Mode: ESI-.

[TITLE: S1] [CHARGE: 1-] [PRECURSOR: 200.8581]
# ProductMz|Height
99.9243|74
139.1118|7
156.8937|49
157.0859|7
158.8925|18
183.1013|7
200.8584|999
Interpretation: Likely inorganic or metal-containing ion. Confidence 0.80. Retention time: 1216 s. Collision energy 21.5.

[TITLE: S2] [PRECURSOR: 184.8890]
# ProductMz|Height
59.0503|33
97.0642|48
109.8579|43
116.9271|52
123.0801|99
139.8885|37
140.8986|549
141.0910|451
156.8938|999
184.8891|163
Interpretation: Mass differences fit CO to 156.8938, CO2 to 140.8986. The spectrum may be mixed. Retention time: 1215 s. Collision energy 21.5.

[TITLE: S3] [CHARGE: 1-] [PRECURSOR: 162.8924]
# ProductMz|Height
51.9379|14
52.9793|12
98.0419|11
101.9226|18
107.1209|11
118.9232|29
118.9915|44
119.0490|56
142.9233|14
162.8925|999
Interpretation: Likely inorganic or metal-containing ion. This scan alone may not settle the call. Confidence 0.78. Retention time: 1214 s. Collision energy 21.5.

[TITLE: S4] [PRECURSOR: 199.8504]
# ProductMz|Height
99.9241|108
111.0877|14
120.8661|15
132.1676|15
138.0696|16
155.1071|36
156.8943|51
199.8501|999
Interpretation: Likely inorganic or metal-containing ion. Confidence 0.80. Retention time: 1213 s. Collision energy 21.5.

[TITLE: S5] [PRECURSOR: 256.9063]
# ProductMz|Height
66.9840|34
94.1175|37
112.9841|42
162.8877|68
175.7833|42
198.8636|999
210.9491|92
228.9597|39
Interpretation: Likely inorganic or metal-containing ion. This scan alone may not settle the call. Confidence 0.78. Retention time: 1217 s. Collision energy 21.5.

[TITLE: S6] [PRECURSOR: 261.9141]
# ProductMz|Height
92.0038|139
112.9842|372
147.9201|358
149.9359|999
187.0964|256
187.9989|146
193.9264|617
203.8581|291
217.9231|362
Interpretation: Likely inorganic or metal-containing ion. Confidence 0.80. Retention time: 1214 s. Collision energy 21.5.

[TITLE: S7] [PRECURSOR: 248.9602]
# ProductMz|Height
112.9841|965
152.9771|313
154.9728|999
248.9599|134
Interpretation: Likely inorganic or metal-containing ion. Confidence 0.80. Retention time: 1213 s. Collision energy 21.5.

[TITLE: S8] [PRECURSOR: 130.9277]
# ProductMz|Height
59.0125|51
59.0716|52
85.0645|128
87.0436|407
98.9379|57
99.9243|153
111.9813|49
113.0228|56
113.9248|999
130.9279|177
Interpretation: Likely inorganic or metal-containing ion. Confidence 0.80. The spectrum may be mixed. Retention time: 1213 s. Collision energy 21.5.

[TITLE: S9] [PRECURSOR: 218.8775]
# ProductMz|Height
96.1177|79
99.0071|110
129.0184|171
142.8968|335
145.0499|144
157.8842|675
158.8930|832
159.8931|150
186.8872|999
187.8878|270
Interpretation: Likely inorganic or metal-containing ion. Confidence 0.80. Retention time: 1215 s. Collision energy 21.5.

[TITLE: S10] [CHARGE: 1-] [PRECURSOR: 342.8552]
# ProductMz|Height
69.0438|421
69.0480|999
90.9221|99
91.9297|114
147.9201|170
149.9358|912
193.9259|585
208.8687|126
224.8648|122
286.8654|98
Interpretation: Likely inorganic or metal-containing ion. Confidence 0.80. Retention time: 1212 s. Collision energy 21.5.

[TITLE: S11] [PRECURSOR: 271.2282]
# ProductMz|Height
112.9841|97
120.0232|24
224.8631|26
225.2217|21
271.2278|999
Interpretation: Tentative composition C16H31O3-. Retention time: 1215 s. Collision energy 21.5.

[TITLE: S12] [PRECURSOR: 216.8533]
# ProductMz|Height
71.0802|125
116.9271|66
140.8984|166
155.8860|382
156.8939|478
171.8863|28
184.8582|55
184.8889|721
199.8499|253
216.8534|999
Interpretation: Likely inorganic or metal-containing ion. Confidence 0.80. The spectrum may be mixed. Retention time: 1215 s. Collision energy 21.5.

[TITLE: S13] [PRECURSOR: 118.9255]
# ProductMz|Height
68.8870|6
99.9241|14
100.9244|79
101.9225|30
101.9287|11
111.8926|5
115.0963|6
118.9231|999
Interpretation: Likely inorganic or metal-containing ion. Confidence 0.80. The spectrum may be mixed. Retention time: 1211 s. Collision energy 21.5.

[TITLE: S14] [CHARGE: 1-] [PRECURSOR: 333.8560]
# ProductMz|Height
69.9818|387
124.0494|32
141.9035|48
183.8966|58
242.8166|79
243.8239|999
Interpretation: Likely inorganic or metal-containing ion. Confidence 0.80. Retention time: 1214 s. Collision energy 21.5.

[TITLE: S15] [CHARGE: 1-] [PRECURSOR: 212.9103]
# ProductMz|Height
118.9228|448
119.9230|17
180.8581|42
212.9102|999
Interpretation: Likely inorganic or metal-containing ion. Confidence 0.80. Retention time: 1216 s. Collision energy 21.5.

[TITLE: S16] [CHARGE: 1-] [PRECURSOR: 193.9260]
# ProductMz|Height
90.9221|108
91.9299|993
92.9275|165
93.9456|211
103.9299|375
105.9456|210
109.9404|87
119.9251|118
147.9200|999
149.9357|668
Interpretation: Likely inorganic or metal-containing ion. Confidence 0.80. Retention time: 1217 s. Collision energy 21.5.

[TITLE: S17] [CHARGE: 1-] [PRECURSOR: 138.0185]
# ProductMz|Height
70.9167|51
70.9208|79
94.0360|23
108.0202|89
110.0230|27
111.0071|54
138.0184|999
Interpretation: Likely inorganic or metal-containing ion. This scan alone may not settle the call. Confidence 0.78. Retention time: 1208 s. Collision energy 21.5.

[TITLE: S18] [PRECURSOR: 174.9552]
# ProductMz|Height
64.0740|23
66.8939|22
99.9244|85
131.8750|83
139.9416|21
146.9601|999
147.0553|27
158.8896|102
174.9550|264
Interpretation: Likely inorganic or metal-containing ion. This scan alone may not settle the call. Confidence 0.78. Retention time: 1216 s. Collision energy 21.5.

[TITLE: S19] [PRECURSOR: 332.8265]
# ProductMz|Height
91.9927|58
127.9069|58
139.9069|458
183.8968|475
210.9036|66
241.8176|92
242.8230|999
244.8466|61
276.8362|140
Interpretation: Likely inorganic or metal-containing ion. Confidence 0.80. Retention time: 1215 s. Collision energy 21.5.

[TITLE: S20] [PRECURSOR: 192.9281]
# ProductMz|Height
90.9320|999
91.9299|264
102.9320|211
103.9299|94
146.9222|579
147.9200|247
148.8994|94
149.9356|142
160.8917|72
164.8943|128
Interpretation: Likely inorganic or metal-containing ion. Confidence 0.80. Retention time: 1217 s. Collision energy 21.5.

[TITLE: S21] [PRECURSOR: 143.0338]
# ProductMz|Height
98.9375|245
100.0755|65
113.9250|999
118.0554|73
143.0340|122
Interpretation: Likely inorganic or metal-containing ion. This scan alone may not settle the call. Confidence 0.78. The spectrum may be mixed. Retention time: 1210 s. Collision energy 21.5.

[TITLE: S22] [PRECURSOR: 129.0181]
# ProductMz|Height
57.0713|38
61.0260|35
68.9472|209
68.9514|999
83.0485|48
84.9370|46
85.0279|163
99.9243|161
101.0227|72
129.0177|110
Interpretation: Likely inorganic or metal-containing ion. Confidence 0.80. The spectrum may be mixed. Retention time: 1216 s. Collision energy 21.5.

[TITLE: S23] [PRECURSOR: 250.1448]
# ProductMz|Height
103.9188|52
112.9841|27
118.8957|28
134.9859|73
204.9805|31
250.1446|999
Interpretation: Likely inorganic or metal-containing ion. This scan alone may not settle the call. Confidence 0.78. Retention time: 1209 s. Collision energy 21.5.

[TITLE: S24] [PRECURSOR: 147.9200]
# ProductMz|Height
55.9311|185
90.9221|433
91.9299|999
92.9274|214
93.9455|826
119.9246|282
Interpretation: Likely inorganic or metal-containing ion. Confidence 0.80. Retention time: 1215 s. Collision energy 21.5.

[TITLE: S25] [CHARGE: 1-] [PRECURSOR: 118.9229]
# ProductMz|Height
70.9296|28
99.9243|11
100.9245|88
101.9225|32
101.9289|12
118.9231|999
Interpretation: Likely inorganic or metal-containing ion. Confidence 0.80. The spectrum may be mixed. Retention time: 1213 s. Collision energy 21.5.

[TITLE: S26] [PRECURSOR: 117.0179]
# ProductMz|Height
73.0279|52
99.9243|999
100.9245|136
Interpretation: Likely inorganic or metal-containing ion. Confidence 0.80. The spectrum may be mixed. Retention time: 1212 s. Collision energy 21.5.

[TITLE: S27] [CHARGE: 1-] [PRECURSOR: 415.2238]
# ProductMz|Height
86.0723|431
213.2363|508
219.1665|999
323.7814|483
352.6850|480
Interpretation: Tentative composition C23H31N2O5-. This ion alone may not settle the call. Some main peaks are unassigned, so the spectrum may be mixed. Retention time: 1217 s. Collision energy 21.5.

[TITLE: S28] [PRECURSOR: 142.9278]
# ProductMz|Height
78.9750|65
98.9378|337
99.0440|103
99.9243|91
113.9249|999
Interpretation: Likely inorganic or metal-containing ion. Confidence 0.80. Retention time: 1216 s. Collision energy 21.5.

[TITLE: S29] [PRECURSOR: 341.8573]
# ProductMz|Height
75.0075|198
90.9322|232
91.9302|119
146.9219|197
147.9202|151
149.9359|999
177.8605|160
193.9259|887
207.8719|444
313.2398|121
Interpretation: Likely inorganic or metal-containing ion. Confidence 0.80. Retention time: 1212 s. Collision energy 21.5.

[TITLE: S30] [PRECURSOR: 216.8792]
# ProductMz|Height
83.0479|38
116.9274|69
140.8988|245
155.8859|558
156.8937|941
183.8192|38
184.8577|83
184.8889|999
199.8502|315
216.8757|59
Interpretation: Likely inorganic or metal-containing ion. Confidence 0.80. Retention time: 1216 s. Collision energy 21.5.

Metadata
Organism: Solanum lycopersicum
Acquired on: Thermo Q Exactive Plus Orbitrap
Preparation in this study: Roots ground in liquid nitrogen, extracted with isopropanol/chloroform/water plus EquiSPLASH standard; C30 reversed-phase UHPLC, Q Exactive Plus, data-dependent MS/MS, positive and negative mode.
This injection: material: roots; extract: isopropanol/chloroform/methanol lipid extraction; method: C30 reversed phase, negative mode; strain: Moneymaker; treatment: hypoxia (48 h waterlogging)
Study: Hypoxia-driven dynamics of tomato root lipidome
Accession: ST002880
